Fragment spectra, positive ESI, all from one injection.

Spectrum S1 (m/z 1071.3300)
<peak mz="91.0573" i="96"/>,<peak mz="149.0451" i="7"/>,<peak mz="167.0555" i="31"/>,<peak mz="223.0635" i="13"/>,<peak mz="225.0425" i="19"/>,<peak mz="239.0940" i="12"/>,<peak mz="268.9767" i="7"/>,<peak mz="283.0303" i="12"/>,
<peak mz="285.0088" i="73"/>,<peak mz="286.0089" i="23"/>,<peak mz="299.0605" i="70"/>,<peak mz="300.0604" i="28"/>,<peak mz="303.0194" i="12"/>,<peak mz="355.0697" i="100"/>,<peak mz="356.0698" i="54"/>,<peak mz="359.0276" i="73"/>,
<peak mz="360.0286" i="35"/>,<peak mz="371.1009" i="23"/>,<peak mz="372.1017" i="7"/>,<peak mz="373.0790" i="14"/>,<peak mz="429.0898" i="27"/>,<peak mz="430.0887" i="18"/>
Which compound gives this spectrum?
Reads as siloxane background ion. Retention time: 11.4 min.

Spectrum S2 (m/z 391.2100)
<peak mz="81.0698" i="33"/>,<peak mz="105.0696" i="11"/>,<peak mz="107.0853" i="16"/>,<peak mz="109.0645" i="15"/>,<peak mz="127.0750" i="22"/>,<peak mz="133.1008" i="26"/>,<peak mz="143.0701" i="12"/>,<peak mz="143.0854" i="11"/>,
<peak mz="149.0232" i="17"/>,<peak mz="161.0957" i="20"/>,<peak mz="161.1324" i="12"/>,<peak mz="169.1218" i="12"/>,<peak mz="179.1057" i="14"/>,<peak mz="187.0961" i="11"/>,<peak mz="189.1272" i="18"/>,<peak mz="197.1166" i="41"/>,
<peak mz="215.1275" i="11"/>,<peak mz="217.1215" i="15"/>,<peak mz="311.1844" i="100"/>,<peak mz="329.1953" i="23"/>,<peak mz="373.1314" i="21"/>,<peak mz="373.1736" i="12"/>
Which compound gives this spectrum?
Small ions: 169.1218 C10H17O2+, 161.1324 C12H17+, 143.0854 C11H11+, 143.0701 C7H11O3+, 127.0750 C7H11O2+, 109.0645 C7H9O+, 107.0853 C8H11+, 105.0696 C8H9+, 81.0698 C6H9+. Candidate ion formulas, none certain: C22H31O6+ 0.29. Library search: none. Retention time: 3.6 min.

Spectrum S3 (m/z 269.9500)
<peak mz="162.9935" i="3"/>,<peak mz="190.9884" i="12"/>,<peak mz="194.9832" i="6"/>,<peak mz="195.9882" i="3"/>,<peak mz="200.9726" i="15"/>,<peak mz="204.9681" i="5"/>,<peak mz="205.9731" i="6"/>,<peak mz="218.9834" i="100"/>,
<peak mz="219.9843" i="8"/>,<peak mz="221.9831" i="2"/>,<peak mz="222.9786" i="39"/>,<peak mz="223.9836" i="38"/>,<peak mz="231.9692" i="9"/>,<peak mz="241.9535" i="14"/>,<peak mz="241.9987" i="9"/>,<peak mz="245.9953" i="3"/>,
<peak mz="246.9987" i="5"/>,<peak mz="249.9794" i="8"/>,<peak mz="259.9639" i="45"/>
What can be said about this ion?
Reads as inorganic or metal-containing ion. Retention time: 0.6 min.

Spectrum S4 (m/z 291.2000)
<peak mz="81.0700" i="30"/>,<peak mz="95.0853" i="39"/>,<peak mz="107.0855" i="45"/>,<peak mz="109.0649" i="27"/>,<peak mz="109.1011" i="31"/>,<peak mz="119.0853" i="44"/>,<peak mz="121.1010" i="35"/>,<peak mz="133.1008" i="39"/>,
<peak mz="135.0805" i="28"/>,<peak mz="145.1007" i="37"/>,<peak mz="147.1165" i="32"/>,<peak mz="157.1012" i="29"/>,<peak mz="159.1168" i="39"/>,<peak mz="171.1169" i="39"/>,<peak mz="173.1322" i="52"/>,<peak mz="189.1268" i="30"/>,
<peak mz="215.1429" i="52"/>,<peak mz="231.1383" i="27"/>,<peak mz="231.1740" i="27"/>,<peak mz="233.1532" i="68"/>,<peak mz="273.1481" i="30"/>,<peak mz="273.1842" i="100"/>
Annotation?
Small ions: 81.0700 C6H9+. Formula: undetermined. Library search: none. Retention time: 9.3 min.

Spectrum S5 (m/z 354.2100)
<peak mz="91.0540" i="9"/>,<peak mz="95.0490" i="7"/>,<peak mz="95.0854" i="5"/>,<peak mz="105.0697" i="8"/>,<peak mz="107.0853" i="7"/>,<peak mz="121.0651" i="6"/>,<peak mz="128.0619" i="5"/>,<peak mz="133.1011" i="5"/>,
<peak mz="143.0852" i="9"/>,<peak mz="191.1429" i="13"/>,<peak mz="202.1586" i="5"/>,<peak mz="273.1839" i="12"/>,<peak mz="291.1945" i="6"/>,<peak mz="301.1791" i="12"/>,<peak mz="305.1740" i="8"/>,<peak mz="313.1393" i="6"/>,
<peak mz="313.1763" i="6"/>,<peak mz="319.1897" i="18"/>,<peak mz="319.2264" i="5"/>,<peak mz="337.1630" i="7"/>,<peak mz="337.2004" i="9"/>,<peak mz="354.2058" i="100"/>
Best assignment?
Small ions: 143.0852 C11H11+, 121.0651 C8H9O+, 107.0853 C8H11+, 105.0697 C8H9+, 95.0854 C7H11+, 95.0490 C6H7O+, 91.0540 C7H7+. Formula: undetermined. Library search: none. Retention time: 8.5 min.

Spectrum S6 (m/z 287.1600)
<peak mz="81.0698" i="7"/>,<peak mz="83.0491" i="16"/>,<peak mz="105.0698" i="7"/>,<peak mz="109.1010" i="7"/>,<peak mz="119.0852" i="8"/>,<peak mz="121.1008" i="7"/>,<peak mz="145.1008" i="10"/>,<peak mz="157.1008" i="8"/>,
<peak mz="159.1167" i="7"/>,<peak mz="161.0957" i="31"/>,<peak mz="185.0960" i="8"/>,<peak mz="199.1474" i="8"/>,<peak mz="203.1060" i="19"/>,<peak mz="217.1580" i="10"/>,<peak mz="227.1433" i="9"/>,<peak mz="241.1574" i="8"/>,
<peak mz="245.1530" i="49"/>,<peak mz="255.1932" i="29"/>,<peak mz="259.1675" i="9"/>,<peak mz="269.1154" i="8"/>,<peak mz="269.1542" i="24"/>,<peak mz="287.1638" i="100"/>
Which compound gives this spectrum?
Small ions: 159.1167 C12H15+, 121.1008 C9H13+, 119.0852 C9H11+, 109.1010 C8H13+, 105.0698 C8H9+, 83.0491 C5H7O+, 81.0698 C6H9+. Formula: undetermined. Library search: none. Retention time: 6.9 min.

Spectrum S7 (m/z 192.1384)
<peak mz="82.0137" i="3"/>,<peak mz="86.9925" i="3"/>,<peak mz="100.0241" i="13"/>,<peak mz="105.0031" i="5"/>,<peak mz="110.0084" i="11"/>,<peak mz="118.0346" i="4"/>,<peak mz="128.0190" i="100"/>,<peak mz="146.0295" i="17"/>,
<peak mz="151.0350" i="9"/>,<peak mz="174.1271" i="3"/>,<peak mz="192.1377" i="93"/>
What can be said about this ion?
Ion formula C12H18NO+; adduct and structure open. Some main peaks are unassigned, so the spectrum may be mixed. Retention time: 0.6 min.

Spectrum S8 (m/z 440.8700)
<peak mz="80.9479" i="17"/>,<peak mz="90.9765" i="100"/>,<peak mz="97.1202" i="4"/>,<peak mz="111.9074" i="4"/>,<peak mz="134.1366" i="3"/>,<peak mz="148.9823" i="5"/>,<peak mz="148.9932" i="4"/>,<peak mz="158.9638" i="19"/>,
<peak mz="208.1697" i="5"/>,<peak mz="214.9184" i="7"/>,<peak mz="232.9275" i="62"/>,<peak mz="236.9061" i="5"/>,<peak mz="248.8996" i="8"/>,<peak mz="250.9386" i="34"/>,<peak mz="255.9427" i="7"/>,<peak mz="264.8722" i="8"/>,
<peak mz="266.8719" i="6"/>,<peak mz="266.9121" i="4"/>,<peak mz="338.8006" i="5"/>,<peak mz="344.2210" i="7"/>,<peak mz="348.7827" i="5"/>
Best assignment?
Reads as inorganic or metal-containing ion. Retention time: 13.1 min.

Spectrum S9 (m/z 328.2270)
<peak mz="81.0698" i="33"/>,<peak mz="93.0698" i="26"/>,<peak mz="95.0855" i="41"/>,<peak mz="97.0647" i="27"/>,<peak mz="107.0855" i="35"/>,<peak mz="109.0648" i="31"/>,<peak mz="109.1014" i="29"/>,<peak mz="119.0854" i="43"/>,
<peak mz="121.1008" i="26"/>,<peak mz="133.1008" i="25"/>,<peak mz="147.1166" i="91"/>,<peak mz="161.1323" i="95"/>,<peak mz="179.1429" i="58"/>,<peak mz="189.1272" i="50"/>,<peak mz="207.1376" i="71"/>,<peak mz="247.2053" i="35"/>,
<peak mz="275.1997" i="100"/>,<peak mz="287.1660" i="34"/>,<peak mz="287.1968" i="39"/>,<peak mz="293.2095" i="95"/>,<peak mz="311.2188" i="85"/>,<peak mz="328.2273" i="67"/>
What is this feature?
Small ions: 161.1323 C12H17+, 147.1166 C11H15+, 121.1008 C9H13+, 119.0854 C9H11+, 109.1014 C8H13+, 109.0648 C7H9O+, 107.0855 C8H11+, 97.0647 C6H9O+, 95.0855 C7H11+, 93.0698 C7H9+, 81.0698 C6H9+. Formula: undetermined. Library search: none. Retention time: 9.7 min.
